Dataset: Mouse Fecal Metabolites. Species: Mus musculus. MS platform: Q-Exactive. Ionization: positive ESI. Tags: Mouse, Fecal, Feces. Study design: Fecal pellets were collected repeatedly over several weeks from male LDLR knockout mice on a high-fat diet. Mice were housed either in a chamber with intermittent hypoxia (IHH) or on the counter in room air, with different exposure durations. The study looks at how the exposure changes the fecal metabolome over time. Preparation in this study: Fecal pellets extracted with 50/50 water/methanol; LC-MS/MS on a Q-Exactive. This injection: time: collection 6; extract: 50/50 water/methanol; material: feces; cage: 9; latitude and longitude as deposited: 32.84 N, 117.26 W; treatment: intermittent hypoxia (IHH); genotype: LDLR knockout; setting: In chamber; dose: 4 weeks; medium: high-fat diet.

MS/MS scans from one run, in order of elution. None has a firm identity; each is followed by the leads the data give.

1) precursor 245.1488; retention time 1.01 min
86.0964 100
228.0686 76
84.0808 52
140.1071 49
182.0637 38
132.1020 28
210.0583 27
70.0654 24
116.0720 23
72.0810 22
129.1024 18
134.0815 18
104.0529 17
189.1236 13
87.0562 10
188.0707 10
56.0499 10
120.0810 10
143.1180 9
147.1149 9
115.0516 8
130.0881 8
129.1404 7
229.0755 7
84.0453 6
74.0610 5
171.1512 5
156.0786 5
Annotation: Likely formula C11H20N2O4 ([M+H]+, ion C11H21N2O4+). Confidence 0.79.
Assigned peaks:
189.1236 C8H17N2O3+ loss of C3H4O
143.1180 C7H15N2O+
140.1071 C8H14NO+
134.0815 C5H12NO3+
132.1020 C6H14NO2+
129.1024 C6H13N2O+
120.0810 C8H10N+
87.0562 C3H7N2O+
86.0964 C5H12N+
84.0808 C5H10N+
84.0453 C4H6NO+
74.0610 C3H8NO+
72.0810 C4H10N+
70.0654 C4H8N+
56.0499 C3H6N+

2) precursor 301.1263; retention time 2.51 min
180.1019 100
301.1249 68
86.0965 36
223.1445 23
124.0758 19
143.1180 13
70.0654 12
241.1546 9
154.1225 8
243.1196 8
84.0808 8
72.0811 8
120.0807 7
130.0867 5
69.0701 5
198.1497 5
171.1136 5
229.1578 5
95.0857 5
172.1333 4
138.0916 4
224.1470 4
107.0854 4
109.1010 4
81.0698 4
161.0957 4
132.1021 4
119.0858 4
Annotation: Small ions: 120.0807 C8H10N+, 86.0965 C5H12N+, 84.0808 C5H10N+, 72.0811 C4H10N+, 70.0654 C4H8N+, 69.0701 C5H9+. Often a marker: 86.0965 (leucine or isoleucine immonium); isomers are possible.

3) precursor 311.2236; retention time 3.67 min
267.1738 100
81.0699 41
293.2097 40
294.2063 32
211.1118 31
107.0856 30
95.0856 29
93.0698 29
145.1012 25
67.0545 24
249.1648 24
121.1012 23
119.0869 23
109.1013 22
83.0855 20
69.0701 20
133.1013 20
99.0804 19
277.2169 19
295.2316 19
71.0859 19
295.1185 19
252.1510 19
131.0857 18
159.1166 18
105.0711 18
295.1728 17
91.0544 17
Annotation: Best ion formula, uncertain: C18H31O4+. Confidence 0.55.
Assigned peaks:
293.2097 C18H29O3+ loss of H2O
159.1166 C12H15+
145.1012 C11H13+
133.1013 C10H13+
131.0857 C10H11+
121.1012 C9H13+
109.1013 C8H13+
107.0856 C8H11+
105.0711 C8H9+
99.0804 C6H11O+
95.0856 C7H11+
93.0698 C7H9+
91.0544 C7H7+
83.0855 C6H11+
81.0699 C6H9+
71.0859 C5H11+
69.0701 C5H9+
67.0545 C5H7+
